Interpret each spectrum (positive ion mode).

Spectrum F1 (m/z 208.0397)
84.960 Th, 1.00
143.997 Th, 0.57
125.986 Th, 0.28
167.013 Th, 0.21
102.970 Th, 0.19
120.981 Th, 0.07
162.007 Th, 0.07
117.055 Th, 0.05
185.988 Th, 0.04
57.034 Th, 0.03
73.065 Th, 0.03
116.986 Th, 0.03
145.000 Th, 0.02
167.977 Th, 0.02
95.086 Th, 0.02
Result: Likely calcium adduct ion: CaC7H10N3O2+. RT = 284 s

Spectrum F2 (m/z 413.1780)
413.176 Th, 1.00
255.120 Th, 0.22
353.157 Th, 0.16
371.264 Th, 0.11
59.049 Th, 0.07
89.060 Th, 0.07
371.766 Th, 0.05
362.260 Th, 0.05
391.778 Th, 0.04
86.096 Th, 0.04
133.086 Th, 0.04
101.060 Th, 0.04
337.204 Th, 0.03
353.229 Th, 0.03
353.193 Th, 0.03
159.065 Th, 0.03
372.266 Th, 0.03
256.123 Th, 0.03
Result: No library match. No formula scored well. Neutral losses: C2H4O2 to 353.157. Fragments with one fitting formula: 133.086 C6H13O3+, 101.060 C5H9O2+, 89.060 C4H9O2+, 86.096 C5H12N+, 59.049 C3H7O+. Often a marker: 133.086 (polyethylene glycol unit), 89.060 (polyethylene glycol unit); isomers are possible. RT = 285 s

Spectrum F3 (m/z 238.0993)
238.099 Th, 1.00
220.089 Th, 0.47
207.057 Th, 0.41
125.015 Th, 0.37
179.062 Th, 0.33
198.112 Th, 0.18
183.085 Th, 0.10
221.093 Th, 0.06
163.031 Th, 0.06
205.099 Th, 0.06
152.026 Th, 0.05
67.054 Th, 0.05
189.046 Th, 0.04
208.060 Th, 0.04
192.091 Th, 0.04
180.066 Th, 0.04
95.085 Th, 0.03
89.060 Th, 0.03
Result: Likely Ketamine, CNC1(c2ccccc2Cl)CCCCC1=O (C13H16ClNO, [M+H]+). RT = 287 s.
Possible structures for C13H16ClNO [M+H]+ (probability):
  Ketamine, CNC1(c2ccccc2Cl)CCCCC1=O: 82%
  1-(2-Chloro-N-methylbenzimidoyl)cyclopentanol, CN=C(c1ccccc1Cl)C1(O)CCCC1: 5%
  1-(2-chlorophenyl)-2-methyliminocyclohexan-1-ol, CN=C1CCCCC1(O)c1ccccc1Cl: 4%
  not listed: 9%
Peak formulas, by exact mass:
  238.099 precursor
  220.089 C13H15ClN+ (H2O lost)
  207.057 C12H12ClO+ (CH5N lost)
  189.046 C12H10Cl+ (CH7NO lost)
  179.062 C11H12Cl+ (C2H5NO lost)
  163.031 C10H8Cl+ (C3H9NO lost)
  152.026 C8H7ClN+ (C5H10O lost)
  125.015 C7H6Cl+ chlorobenzyl
  95.085 C7H11+
  67.054 C5H7+

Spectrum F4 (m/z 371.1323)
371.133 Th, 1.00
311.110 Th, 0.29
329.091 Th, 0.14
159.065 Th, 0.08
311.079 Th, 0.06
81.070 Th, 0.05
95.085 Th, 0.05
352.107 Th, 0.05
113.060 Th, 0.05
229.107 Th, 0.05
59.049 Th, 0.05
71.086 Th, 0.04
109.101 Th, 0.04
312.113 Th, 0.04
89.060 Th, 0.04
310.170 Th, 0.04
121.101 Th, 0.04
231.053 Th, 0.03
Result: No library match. No formula scored well. Fragments with one fitting formula: 159.065 C7H11O4+, 121.101 C9H13+, 113.060 C6H9O2+, 109.101 C8H13+, 95.085 C7H11+, 89.060 C4H9O2+, 81.070 C6H9+, 71.086 C5H11+, 59.049 C3H7O+. RT = 287 s

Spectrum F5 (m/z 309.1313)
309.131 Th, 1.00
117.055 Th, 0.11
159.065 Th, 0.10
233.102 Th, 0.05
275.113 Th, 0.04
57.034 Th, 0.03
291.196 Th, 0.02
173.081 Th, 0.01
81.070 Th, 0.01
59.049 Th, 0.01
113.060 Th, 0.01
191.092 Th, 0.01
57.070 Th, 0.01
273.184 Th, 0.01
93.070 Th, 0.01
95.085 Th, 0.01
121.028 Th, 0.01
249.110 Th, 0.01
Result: Ion formula probably C14H22NaO6+. This spectrum alone may not be enough to confirm it. RT = 288 s.
Peak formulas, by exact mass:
  309.131 precursor
  249.110 C12H18NaO4+ (C2H4O2 lost)
  233.102 C10H17O6+ (C4H5Na lost)
  191.092 C8H15O5+
  173.081 C8H13O4+
  159.065 C7H11O4+
  121.028 C7H5O2+
  117.055 C5H9O3+
  113.060 C6H9O2+
  95.085 C7H11+
  93.070 C7H9+
  81.070 C6H9+
  59.049 C3H7O+
  57.070 C4H9+
  57.034 C3H5O+

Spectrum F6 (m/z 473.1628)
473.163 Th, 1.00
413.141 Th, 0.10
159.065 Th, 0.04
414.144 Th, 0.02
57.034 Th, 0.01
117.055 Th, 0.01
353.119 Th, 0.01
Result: Tentatively CC(=O)OCC(COC(C)=O)OCC(COC(COC(C)=O)COC(C)=O)OC(C)=O or a related isomer (C19H30O12, [M+Na]+). Class: Carboxylic acids and derivatives. RT = 292 s.
Possible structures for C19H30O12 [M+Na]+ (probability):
  CC(=O)OCC(COC(C)=O)OCC(COC(COC(C)=O)COC(C)=O)OC(C)=O: 23%
  CC(=O)OCC(COCC(COC(C)=O)OC(COC(C)=O)COC(C)=O)OC(C)=O: 12%
  CC(=O)OCC(COCC(COCC(COC(C)=O)OC(C)=O)OC(C)=O)OC(C)=O (in silico): 3%
  CC(=O)OCC(COCC(COC(C)=O)OC(C)=O)OCC(COC(C)=O)OC(C)=O (in silico): 3%
  not listed: 59%
Peak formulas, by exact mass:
  473.163 precursor
  413.141 C17H26NaO10+ (C2H4O2 lost)
  159.065 C7H11O4+
  117.055 C5H9O3+
  57.034 C3H5O+

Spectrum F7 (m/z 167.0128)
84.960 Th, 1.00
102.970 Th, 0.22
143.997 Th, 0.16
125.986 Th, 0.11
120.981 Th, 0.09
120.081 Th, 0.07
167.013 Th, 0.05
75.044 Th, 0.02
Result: Likely inorganic or metal-containing ion. RT = 292 s

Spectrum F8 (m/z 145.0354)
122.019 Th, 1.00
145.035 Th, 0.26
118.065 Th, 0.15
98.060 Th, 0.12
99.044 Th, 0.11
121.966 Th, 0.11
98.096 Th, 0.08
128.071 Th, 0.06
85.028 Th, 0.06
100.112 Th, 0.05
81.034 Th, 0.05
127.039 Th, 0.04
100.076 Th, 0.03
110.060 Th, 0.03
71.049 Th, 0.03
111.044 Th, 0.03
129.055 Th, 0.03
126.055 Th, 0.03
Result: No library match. No formula scored well. Fragments with one fitting formula: 99.044 C5H7O2+, 85.028 C4H5O2+. RT = 292 s

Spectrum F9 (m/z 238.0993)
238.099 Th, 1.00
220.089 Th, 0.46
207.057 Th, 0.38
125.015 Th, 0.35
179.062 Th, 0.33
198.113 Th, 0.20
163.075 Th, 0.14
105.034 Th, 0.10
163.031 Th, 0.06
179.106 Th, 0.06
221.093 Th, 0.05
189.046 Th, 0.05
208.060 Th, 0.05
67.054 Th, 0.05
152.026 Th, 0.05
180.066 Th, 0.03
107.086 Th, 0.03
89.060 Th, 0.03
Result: Likely Ketamine, CNC1(c2ccccc2Cl)CCCCC1=O (C13H16ClNO, [M+H]+). Class: Benzene and substituted derivatives. RT = 293 s.
Possible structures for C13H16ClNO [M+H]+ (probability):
  Ketamine, CNC1(c2ccccc2Cl)CCCCC1=O: 81%
  1-(2-Chloro-N-methylbenzimidoyl)cyclopentanol, CN=C(c1ccccc1Cl)C1(O)CCCC1: 5%
  1-(2-chlorophenyl)-2-methyliminocyclohexan-1-ol, CN=C1CCCCC1(O)c1ccccc1Cl: 4%
  not listed: 10%
Peak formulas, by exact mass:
  238.099 precursor
  220.089 C13H15ClN+ (H2O lost)
  207.057 C12H12ClO+ (CH5N lost)
  189.046 C12H10Cl+ (CH7NO lost)
  179.062 C11H12Cl+ (C2H5NO lost)
  163.031 C10H8Cl+ (C3H9NO lost)
  152.026 C8H7ClN+ (C5H10O lost)
  125.015 C7H6Cl+ chlorobenzyl
  107.086 C8H11+
  105.034 C7H5O+
  67.054 C5H7+

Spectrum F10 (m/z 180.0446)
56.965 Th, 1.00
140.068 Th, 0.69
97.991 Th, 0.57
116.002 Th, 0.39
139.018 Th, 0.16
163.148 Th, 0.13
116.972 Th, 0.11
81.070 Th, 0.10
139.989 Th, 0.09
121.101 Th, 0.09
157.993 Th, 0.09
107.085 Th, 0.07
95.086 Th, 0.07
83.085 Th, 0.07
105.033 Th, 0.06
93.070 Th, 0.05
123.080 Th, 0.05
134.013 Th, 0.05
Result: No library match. No formula scored well. RT = 293 s

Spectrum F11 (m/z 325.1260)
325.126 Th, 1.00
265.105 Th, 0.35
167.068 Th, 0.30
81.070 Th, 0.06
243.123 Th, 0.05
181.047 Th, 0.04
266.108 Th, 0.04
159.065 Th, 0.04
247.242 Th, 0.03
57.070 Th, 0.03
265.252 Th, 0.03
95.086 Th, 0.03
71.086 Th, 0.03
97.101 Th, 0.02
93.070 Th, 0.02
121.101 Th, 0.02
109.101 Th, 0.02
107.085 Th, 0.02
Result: Ion formula probably C14H22NaO7+. RT = 294 s.
Peak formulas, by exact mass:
  325.126 precursor
  265.105 C12H18NaO5+ (C2H4O2 lost)
  243.123 C12H19O5+ (C2H3NaO2 lost)
  181.047 C7H10NaO4+
  167.068 C7H12NaO3+
  159.065 C7H11O4+
  121.101 C9H13+
  109.101 C8H13+
  107.085 C8H11+
  97.101 C7H13+
  95.086 C7H11+
  93.070 C7H9+
  81.070 C6H9+
  71.086 C5H11+
  57.070 C4H9+

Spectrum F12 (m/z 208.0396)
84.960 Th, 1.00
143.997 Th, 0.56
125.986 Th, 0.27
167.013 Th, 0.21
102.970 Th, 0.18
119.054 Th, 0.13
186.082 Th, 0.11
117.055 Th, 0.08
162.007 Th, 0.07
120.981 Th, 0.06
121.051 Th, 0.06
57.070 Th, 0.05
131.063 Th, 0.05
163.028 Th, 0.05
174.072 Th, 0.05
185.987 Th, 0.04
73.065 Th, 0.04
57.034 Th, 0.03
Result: Likely calcium adduct ion: CaC7H10N3O2+. RT = 296 s

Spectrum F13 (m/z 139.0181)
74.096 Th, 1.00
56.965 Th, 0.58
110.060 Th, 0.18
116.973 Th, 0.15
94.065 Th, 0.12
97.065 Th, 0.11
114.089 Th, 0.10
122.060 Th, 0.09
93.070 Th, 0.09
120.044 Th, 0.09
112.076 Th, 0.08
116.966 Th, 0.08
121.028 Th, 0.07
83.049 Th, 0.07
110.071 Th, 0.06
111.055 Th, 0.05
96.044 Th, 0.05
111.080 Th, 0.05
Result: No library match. No formula scored well. RT = 298 s

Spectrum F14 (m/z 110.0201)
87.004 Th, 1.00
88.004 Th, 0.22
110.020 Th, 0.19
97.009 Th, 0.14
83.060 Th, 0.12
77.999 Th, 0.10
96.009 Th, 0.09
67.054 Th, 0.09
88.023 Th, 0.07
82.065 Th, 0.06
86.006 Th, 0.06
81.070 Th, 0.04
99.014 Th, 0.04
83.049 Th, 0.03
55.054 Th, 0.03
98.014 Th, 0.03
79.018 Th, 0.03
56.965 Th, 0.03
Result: Likely magnesium adduct ion: MgC2H4N3O+. RT = 299 s

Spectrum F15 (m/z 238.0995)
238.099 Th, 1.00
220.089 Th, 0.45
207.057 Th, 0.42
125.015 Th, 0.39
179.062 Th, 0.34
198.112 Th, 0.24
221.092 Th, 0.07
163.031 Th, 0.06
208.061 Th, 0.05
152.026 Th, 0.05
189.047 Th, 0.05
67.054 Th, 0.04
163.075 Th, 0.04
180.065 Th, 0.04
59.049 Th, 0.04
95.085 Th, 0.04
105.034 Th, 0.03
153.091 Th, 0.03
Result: Likely Ketamine, CNC1(c2ccccc2Cl)CCCCC1=O (C13H16ClNO, [M+H]+). Class: Benzene and substituted derivatives. RT = 301 s.
Possible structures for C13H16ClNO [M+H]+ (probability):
  Ketamine, CNC1(c2ccccc2Cl)CCCCC1=O: 83%
  1-(2-Chloro-N-methylbenzimidoyl)cyclopentanol, CN=C(c1ccccc1Cl)C1(O)CCCC1: 5%
  1-(2-chlorophenyl)-2-methyliminocyclohexan-1-ol, CN=C1CCCCC1(O)c1ccccc1Cl: 4%
  not listed: 8%
Peak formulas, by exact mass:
  238.099 precursor
  220.089 C13H15ClN+ (H2O lost)
  207.057 C12H12ClO+ (CH5N lost)
  189.047 C12H10Cl+ (CH7NO lost)
  179.062 C11H12Cl+ (C2H5NO lost)
  163.031 C10H8Cl+ (C3H9NO lost)
  152.026 C8H7ClN+ (C5H10O lost)
  125.015 C7H6Cl+ chlorobenzyl
  105.034 C7H5O+
  95.085 C7H11+
  67.054 C5H7+
  59.049 C3H7O+

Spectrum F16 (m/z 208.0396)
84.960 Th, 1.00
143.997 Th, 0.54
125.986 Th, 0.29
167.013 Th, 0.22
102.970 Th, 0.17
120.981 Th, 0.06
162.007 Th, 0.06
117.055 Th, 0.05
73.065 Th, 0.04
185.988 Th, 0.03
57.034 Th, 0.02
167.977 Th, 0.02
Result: Likely calcium adduct ion: CaC7H10N3O2+. RT = 302 s

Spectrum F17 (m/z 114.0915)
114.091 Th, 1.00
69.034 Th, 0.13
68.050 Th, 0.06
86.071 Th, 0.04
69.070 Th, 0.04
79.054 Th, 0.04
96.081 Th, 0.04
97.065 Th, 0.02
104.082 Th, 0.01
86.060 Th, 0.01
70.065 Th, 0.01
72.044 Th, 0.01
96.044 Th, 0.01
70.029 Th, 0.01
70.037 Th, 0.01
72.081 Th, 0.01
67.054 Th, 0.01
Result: Tentatively Caprolactam, OC1=NCCCCC1 (C6H11NO, [M+H]+). RT = 302 s.
Possible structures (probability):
  Caprolactam, OC1=NCCCCC1 as [M+H]+: 60%
  Aminocaproic acid, NCCCCCC(=O)O as [M+H-H2O]+: 8%
  not listed: 32%
Peak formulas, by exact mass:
  114.091 precursor
  97.065 C6H9O+ (NH3 lost)
  96.081 C6H10N+ (H2O lost)
  86.060 C4H8NO+ (C2H4 lost)
  79.054 C6H7+ (H2O + NH3 lost)
  72.081 C4H10N+ (C2H2O lost)
  72.044 C3H6NO+ (C3H6 lost)
  70.065 C4H8N+ (C2H4O lost)
  70.029 C3H4NO+ (C3H8 lost)
  69.070 C5H9+ (CH3NO lost)
  69.034 C4H5O+ (C2H7N lost)
  68.050 C4H6N+ (C2H6O lost)
  67.054 C5H7+ (CH5NO lost)

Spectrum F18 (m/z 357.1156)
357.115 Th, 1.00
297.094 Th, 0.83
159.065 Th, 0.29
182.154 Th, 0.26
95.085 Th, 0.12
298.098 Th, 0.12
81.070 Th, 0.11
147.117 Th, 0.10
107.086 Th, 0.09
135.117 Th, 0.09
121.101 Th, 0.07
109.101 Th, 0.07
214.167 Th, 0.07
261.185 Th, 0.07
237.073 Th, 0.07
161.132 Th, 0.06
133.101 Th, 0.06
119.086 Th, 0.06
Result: Ion formula probably C14H22NaO9+. RT = 302 s.
Peak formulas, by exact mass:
  357.115 precursor
  297.094 C12H18NaO7+ (C2H4O2 lost)
  237.073 C10H14NaO5+
  161.132 C12H17+
  159.065 C7H11O4+
  147.117 C11H15+
  135.117 C10H15+
  133.101 C10H13+
  121.101 C9H13+
  119.086 C9H11+
  109.101 C8H13+
  107.086 C8H11+
  95.085 C7H11+
  81.070 C6H9+

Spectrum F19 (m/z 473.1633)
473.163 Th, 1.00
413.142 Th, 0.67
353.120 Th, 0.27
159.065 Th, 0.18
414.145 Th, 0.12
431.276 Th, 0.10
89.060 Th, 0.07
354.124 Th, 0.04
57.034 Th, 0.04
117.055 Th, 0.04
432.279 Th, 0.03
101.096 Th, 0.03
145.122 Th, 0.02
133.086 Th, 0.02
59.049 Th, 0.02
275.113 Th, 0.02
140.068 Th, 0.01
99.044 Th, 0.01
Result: Tentatively CC(=O)OCC(COC(C)=O)OCC(COC(COC(C)=O)COC(C)=O)OC(C)=O or a related isomer (C19H30O12, [M+Na]+). Class: Carboxylic acids and derivatives. RT = 303 s.
Possible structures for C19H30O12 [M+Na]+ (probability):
  CC(=O)OCC(COC(C)=O)OCC(COC(COC(C)=O)COC(C)=O)OC(C)=O: 22%
  CC(=O)OCC(COCC(COC(C)=O)OC(COC(C)=O)COC(C)=O)OC(C)=O: 12%
  CC(=O)OCC(COCC(COCC(COC(C)=O)OC(C)=O)OC(C)=O)OC(C)=O (in silico): 3%
  CC(=O)OCC(COCC(COC(C)=O)OC(C)=O)OCC(COC(C)=O)OC(C)=O (in silico): 3%
  not listed: 60%
Peak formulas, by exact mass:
  473.163 precursor
  413.142 C17H26NaO10+ (C2H4O2 lost)
  353.120 C15H22NaO8+
  159.065 C7H11O4+
  117.055 C5H9O3+
  89.060 C4H9O2+
  57.034 C3H5O+

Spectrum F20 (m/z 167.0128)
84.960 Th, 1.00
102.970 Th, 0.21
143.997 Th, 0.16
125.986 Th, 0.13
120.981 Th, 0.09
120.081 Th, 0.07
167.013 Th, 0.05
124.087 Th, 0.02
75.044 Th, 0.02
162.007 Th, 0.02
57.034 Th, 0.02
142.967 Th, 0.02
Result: Likely inorganic or metal-containing ion. RT = 306 s

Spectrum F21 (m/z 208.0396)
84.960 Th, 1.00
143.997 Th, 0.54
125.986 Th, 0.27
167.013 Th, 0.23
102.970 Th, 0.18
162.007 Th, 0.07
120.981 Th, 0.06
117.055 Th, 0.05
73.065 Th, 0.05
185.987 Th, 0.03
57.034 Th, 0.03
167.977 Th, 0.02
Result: Likely calcium adduct ion: CaC7H10N3O2+. RT = 308 s

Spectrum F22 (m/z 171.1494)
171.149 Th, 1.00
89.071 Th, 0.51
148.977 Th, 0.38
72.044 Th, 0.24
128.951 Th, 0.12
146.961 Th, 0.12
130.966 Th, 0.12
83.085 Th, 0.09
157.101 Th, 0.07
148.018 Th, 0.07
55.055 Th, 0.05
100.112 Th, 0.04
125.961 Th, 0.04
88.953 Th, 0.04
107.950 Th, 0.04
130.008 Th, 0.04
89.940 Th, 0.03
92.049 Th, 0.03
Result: C9H19N2O+; most likely C9H18N2O as [M+H]+. No structure assigned. RT = 308 s

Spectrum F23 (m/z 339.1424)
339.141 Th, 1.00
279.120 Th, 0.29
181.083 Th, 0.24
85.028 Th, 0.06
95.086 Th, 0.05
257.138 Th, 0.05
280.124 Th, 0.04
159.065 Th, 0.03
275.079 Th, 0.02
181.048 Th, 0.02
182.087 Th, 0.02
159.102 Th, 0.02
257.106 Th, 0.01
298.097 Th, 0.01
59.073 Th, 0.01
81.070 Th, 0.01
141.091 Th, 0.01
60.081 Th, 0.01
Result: Ion formula probably C15H24NaO7+. RT = 309 s.
Peak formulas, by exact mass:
  339.141 precursor
  279.120 C13H20NaO5+ (C2H4O2 lost)
  257.138 C13H21O5+ (C2H3NaO2 lost)
  181.083 C8H14NaO3+
  181.048 C9H9O4+
  159.102 C8H15O3+
  159.065 C7H11O4+
  95.086 C7H11+
  85.028 C4H5O2+

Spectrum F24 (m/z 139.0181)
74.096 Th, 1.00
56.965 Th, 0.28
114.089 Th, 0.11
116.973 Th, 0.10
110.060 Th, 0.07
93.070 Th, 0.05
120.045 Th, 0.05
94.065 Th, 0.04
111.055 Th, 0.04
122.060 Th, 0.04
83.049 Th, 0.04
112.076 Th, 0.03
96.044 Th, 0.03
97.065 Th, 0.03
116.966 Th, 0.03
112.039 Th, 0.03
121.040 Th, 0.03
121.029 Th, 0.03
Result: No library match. No formula scored well. RT = 309 s

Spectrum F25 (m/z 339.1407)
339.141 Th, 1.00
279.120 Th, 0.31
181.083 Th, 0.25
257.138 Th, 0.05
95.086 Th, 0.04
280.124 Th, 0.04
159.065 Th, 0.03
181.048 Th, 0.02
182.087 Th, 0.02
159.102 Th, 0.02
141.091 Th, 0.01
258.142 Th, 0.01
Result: Ion formula probably C15H24NaO7+. RT = 314 s.
Peak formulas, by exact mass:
  339.141 precursor
  279.120 C13H20NaO5+ (C2H4O2 lost)
  257.138 C13H21O5+ (C2H3NaO2 lost)
  181.083 C8H14NaO3+
  159.102 C8H15O3+
  159.065 C7H11O4+
  95.086 C7H11+

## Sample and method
Source: Baboon
Mass spectrometer: Q Exactive
Study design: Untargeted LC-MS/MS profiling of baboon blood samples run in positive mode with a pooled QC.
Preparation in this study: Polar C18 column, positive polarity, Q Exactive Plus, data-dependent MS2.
Sample metadata: material: blood; method: Polar C18, positive polarity, Q Exactive Plus, ddMS2
Project: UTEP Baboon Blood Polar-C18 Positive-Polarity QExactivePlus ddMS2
